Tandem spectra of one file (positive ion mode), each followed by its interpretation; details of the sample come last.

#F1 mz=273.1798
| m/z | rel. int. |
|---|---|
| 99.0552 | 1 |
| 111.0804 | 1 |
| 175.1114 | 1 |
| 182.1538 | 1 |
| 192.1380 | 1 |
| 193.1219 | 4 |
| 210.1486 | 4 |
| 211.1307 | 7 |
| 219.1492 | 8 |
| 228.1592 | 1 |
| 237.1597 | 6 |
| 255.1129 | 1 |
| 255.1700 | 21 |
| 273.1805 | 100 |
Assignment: Ion C13H25N2O4+, likely [M+H]+ of C13H24N2O4; structure open. Estimated probability 0.88. Elutes at 3.0 min.
Annotated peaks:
- m/z 99.0552 C4H7N2O+
- m/z 111.0804 C7H11O+
- m/z 175.1114 C12H15O+ (CH10N2O3 lost)
- m/z 182.1538 C11H20NO+ (C2H5NO3 lost)
- m/z 192.1380 C12H18NO+ (CH7NO3 lost)
- m/z 193.1219 C12H17O2+ (CH8N2O2 lost)
- m/z 210.1486 C12H20NO2+ (CH5NO2 lost)
- m/z 219.1492 C13H19N2O+ (3 H2O lost)
- m/z 228.1592 C12H22NO3+ (CH3NO lost)
- m/z 237.1597 C13H21N2O2+ (2 H2O lost)
- m/z 255.1700 C13H23N2O3+ (H2O lost)
- m/z 273.1805 C13H25N2O4+ precursor

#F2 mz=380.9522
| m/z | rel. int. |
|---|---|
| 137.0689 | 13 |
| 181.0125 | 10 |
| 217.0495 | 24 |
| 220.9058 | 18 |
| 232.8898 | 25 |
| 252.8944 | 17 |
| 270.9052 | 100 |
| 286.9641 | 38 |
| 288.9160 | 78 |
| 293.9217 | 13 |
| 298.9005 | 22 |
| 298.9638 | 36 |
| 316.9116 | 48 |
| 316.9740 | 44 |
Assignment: Likely inorganic or metal-containing ion. Estimated probability 0.80. Elutes at 12.1 min.

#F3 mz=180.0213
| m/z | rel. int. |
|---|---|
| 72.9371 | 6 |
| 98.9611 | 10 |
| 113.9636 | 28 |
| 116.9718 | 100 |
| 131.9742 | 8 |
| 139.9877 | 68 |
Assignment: Likely inorganic or metal-containing ion. Estimated probability 0.80. Elutes at 11.9 min.

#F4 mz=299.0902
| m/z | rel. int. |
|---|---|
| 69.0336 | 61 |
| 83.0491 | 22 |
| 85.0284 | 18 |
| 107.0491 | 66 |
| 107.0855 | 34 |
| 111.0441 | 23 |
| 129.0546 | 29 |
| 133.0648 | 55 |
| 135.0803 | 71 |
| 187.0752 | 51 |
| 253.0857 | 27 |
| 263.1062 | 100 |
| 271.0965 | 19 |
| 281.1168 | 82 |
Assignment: Tentative composition C17H15O5+. Estimated probability 0.69. Elutes at 3.8 min.
Annotated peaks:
- m/z 69.0336 C4H5O+
- m/z 83.0491 C5H7O+
- m/z 85.0284 C4H5O2+
- m/z 107.0491 C7H7O+
- m/z 111.0441 C6H7O2+
- m/z 129.0546 C6H9O3+
- m/z 133.0648 C9H9O+
- m/z 135.0803 C9H11O+
- m/z 187.0752 C12H11O2+
- m/z 253.0857 C16H13O3+ (CH2O2 lost)
- m/z 271.0965 C16H15O4+ (CO lost)

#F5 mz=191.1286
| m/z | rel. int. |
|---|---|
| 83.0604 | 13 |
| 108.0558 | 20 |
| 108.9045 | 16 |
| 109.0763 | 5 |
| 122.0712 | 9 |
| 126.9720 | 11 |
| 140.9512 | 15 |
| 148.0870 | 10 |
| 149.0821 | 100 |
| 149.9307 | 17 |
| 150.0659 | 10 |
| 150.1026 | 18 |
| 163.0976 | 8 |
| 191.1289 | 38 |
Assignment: Ion C10H15N4+, likely [M+H]+ of C10H14N4; structure open. Estimated probability 0.79. Elutes at 11.0 min.
Annotated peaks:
- m/z 83.0604 C4H7N2+
- m/z 108.0558 C5H6N3+ (C5H9N lost)
- m/z 109.0763 C6H9N2+ (C4H6N2 lost)
- m/z 122.0712 C6H8N3+ (C4H7N lost)
- m/z 148.0870 C8H10N3+ (C2H5N lost)
- m/z 149.0821 C7H9N4+ (C3H6 lost)
- m/z 150.1026 C8H12N3+ (C2H3N lost)
- m/z 163.0976 C8H11N4+ (C2H4 lost)
- m/z 191.1289 C10H15N4+ precursor

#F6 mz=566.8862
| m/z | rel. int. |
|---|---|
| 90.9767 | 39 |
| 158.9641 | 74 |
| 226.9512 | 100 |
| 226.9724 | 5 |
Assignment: Likely inorganic or metal-containing ion. Estimated probability 0.80. Elutes at 9.6 min.

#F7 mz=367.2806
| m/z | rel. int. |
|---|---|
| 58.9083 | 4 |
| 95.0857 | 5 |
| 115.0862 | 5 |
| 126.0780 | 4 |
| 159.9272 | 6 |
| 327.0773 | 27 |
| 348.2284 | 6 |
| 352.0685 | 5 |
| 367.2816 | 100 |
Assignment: Low-mass fragments fit 115.0862 C5H11N2O+, 95.0857 C7H11+. Elutes at 5.6 min.

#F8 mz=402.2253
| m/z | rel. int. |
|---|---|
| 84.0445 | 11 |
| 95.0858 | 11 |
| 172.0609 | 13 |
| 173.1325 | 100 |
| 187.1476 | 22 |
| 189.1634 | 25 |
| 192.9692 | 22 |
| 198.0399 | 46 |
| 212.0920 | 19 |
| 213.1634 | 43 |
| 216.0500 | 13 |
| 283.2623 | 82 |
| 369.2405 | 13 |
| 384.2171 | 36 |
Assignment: Ion C23H32NO5+, likely [M+H]+ of C23H31NO5; structure open. Estimated probability 0.89. Elutes at 7.4 min.
Annotated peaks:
- m/z 84.0445 C4H6NO+
- m/z 95.0858 C7H11+
- m/z 172.0609 C7H10NO4+
- m/z 173.1325 C13H17+
- m/z 187.1476 C14H19+
- m/z 189.1634 C14H21+
- m/z 198.0399 C8H8NO5+
- m/z 212.0920 C10H14NO4+
- m/z 213.1634 C16H21+
- m/z 384.2171 C23H30NO4+ (H2O lost)
Possible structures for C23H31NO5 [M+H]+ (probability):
- CC=C(C)C1C=CC2CC(C)CCC2C1C(O)=C1C(=O)NC(CCC(=O)O)C1=O (0.09)
- CC=C(C)C=CC=CCC(C)CCC=CC(O)=C1C(=O)NC(CCC(=O)O)C1=O (0.03)
- CC=CC1C=CC2CC(C)CCC2C1(C)C(O)=C1C(=O)NC(CCC(=O)O)C1=O (in silico) (0.03)
- something else (0.85)

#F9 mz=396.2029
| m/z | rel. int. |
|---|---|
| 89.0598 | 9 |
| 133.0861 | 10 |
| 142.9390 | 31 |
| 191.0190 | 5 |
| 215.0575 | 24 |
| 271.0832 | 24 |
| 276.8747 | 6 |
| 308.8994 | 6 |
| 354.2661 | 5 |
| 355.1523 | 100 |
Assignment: Low-mass fragments fit 133.0861 C6H13O3+, 89.0598 C4H9O2+. Elutes at 7.9 min.

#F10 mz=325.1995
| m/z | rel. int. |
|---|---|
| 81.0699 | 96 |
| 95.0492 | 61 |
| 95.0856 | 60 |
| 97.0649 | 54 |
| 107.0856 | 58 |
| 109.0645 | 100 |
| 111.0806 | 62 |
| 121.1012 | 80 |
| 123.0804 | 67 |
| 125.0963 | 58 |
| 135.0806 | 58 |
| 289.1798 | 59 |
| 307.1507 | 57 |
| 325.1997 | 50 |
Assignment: Precursor loses 2 H2O to 289.1798. Low-mass fragments fit 135.0806 C9H11O+, 125.0963 C8H13O+, 123.0804 C8H11O+, 121.1012 C9H13+, 111.0806 C7H11O+, 107.0856 C8H11+, 97.0649 C6H9O+, 95.0856 C7H11+, 95.0492 C6H7O+, 81.0699 C6H9+. Elutes at 3.7 min.

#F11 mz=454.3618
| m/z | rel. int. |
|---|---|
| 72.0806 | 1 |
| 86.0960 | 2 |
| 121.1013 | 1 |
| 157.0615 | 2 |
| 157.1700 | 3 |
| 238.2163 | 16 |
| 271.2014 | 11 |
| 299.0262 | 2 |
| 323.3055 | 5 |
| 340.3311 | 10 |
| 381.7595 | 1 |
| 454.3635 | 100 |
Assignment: Tentative composition C25H48N3O4+. Estimated probability 0.51. Elutes at 4.6 min.
Annotated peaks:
- m/z 72.0806 C4H10N+
- m/z 86.0960 C5H12N+
- m/z 121.1013 C9H13+
- m/z 157.0615 C6H9N2O3+
- m/z 157.1700 C9H21N2+
- m/z 238.2163 C15H28NO+
- m/z 271.2014 C14H27N2O3+
- m/z 323.3055 C20H39N2O+
- m/z 340.3311 C20H42N3O+
- m/z 454.3635 C25H48N3O4+ precursor

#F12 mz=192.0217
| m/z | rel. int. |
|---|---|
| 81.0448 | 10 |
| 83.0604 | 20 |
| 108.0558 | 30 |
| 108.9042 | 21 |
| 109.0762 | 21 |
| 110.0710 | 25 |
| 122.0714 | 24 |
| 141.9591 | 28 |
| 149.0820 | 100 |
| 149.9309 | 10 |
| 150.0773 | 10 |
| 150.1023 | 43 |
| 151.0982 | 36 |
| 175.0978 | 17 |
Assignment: No confident match or formula. Elutes at 11.5 min.

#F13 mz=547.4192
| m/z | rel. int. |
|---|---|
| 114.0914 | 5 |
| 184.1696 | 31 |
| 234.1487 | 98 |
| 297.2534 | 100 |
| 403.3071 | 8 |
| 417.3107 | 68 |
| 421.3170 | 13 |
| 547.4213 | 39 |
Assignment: Tentative formulas, best first: C31H55N4O4+ (96% of fragment height). Elutes at 4.6 min.

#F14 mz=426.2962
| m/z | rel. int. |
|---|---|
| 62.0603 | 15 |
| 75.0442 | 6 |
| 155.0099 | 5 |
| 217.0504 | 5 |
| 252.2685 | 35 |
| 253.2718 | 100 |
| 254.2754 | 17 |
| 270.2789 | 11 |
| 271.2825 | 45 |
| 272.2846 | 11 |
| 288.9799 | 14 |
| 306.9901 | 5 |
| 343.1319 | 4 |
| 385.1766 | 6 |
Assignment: Low-mass fragments fit 75.0442 C3H7O2+, 62.0603 C2H8NO+. Elutes at 6.7 min.

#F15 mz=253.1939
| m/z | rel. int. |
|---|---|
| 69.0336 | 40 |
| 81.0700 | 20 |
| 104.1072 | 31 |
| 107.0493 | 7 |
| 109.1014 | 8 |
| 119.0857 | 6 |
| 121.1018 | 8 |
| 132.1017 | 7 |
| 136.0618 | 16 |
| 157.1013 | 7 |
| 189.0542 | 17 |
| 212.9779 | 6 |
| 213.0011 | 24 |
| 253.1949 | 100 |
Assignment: Tentative composition C19H25+. Possibly formed in the source. Elutes at 4.9 min.

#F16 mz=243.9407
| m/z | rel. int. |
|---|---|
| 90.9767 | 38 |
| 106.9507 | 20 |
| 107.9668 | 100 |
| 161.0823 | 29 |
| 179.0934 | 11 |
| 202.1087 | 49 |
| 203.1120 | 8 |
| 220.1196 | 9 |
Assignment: Probably not a sample metabolite as such: salt cluster ion, C2H2NO7Na4+. Estimated probability 0.96. Elutes at 11.7 min.

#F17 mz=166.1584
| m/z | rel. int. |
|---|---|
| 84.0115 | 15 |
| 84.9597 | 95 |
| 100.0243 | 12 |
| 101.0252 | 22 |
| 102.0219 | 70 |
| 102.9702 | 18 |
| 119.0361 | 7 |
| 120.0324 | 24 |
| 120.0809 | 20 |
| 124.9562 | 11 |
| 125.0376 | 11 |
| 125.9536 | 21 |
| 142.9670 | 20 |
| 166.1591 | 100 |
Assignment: Tentative composition C11H20N+. Possibly formed in the source. Some main peaks are unassigned, so the spectrum may be mixed. Elutes at 4.5 min.

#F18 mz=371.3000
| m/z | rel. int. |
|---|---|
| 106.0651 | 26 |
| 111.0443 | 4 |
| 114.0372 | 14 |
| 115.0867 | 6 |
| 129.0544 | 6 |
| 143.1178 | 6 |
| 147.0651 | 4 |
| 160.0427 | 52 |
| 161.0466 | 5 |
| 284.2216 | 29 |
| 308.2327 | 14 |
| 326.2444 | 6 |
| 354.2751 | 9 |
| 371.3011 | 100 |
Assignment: Precursor loses NH3 to 354.2751, C2H7N to 326.2444. Low-mass fragments fit 143.1178 C7H15N2O+, 129.0544 C6H9O3+, 115.0867 C5H11N2O+, 111.0443 C6H7O2+, 106.0651 C7H8N+. Elutes at 4.1 min.

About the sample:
Organism or sample type: Equus quagga boehmi
Acquired on: Q Exactive
Sample: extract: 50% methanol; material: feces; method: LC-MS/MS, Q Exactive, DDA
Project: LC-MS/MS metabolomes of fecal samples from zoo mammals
